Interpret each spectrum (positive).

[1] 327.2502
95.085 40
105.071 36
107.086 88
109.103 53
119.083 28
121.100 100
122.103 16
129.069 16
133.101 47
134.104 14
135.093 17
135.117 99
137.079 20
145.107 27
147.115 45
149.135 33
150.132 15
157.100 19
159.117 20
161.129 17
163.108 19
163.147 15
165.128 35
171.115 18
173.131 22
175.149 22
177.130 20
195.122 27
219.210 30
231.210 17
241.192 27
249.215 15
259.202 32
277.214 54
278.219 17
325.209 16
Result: Best ion formula, uncertain: C19H35O4+. This spectrum alone may not be enough to confirm it. (p = 0.63). RT 6.7 min.
Assigned peaks: 277.214: C18H29O2+; 241.192: C18H25+; 231.210: C17H27+; 219.210: C16H27+; 175.149: C13H19+; 173.131: C13H17+; 165.128: C11H17O+; 163.147: C12H19+; 159.117: C12H15+; 157.100: C12H13+; 147.115: C11H15+; 137.079: C5H13O4+; 135.117: C10H15+; 133.101: C10H13+; 129.069: C10H9+; 121.100: C9H13+; 107.086: C8H11+; 105.071: C8H9+; 95.085: C7H11+

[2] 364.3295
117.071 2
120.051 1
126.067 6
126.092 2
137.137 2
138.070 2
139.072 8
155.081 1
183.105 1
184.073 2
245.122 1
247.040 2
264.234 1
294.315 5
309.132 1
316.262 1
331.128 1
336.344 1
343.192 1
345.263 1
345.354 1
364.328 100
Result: Ranked ion formulas (unconfirmed): C22H42N3O+ (score 0.14, explains 44%). RT 6.8 min.

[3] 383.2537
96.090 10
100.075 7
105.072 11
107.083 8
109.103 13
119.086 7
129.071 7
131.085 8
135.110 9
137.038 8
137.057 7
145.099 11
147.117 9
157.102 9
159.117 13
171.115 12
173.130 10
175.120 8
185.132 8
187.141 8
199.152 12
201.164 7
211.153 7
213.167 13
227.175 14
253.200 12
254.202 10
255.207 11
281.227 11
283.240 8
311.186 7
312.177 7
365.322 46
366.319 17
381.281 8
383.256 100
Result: Low-mass fragments fit 159.117 C12H15+, 109.103 C8H13+. RT 7.1 min.

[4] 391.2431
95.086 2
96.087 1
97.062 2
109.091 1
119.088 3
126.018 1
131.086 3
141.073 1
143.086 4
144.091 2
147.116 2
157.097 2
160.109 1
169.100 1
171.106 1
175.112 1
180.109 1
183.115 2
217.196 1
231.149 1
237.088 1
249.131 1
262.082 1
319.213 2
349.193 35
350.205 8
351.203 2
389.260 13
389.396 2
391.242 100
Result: Low-mass fragments fit 143.086 C11H11+, 131.086 C10H11+. RT 7.0 min.

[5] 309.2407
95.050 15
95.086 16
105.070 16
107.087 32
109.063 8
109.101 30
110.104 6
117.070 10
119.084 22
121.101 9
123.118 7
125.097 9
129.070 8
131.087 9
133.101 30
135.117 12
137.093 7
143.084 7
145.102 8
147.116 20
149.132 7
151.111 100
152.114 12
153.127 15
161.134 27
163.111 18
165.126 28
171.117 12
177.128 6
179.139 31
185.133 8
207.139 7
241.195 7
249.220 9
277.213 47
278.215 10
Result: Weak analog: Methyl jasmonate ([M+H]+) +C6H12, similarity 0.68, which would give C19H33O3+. Ranked ion formulas (unconfirmed): C19H33O3+ (score 0.72, explains 79%). If C19H33O3+: fragment formulas: 277.213 C18H29O2+, 249.220 C17H29O+, 241.195 C18H25+, 207.139 C13H19O2+, 177.128 C12H17O+, 165.126 C11H17O+, 163.111 C11H15O+, 161.134 C12H17+, 153.127 C10H17O+, 151.111 C10H15O+, 149.132 C11H17+, 147.116 C11H15+, 145.102 C11H13+, 143.084 C11H11+, 135.117 C10H15+, 133.101 C10H13+, 129.070 C10H9+, 125.097 C8H13O+, 123.118 C9H15+, 121.101 C9H13+, 117.070 C9H9+, 109.101 C8H13+, 109.063 C7H9O+, 107.087 C8H11+, 105.070 C8H9+, 95.086 C7H11+, 95.050 C6H7O+. Precursor loses CH4O to 277.213. RT 7.0 min.

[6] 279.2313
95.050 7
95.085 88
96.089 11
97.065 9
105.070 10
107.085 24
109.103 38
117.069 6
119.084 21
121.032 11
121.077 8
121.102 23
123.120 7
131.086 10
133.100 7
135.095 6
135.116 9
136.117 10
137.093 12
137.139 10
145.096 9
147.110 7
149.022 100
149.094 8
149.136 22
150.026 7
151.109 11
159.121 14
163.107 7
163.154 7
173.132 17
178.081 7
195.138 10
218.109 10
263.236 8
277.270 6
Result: Composition C18H31O2+; not identified further. Much of the strong signal is not assigned to this ion. RT 6.8 min.

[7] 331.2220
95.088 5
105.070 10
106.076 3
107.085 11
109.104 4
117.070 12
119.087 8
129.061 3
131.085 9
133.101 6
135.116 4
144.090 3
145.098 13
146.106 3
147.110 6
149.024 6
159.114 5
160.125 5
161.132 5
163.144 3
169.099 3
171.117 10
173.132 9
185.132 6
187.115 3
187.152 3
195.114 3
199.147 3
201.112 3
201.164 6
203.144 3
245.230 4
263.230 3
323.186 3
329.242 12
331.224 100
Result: Low-mass fragments fit 133.101 C10H13+, 117.070 C9H9+, 105.070 C8H9+. RT 7.0 min.

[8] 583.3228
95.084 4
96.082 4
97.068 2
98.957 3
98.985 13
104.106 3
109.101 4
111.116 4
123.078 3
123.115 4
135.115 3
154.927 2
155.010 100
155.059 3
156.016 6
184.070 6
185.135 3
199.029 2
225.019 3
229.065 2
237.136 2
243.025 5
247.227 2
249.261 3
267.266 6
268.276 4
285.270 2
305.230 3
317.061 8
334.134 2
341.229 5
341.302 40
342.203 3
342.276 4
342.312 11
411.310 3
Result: Likely the lipid LPI 18:0 (C27H53O12P, [M+H-H2O]+). (p = 0.74). RT 6.7 min.
Assigned peaks: 341.302: C21H41O3+; 341.229: C19H33O5+; 267.266: C18H35O+; 155.010: C3H8O5P+; 98.985: H4O4P+; 95.084: C7H11+

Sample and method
Source given for the study: animalia
Instrument: maXis
Preparation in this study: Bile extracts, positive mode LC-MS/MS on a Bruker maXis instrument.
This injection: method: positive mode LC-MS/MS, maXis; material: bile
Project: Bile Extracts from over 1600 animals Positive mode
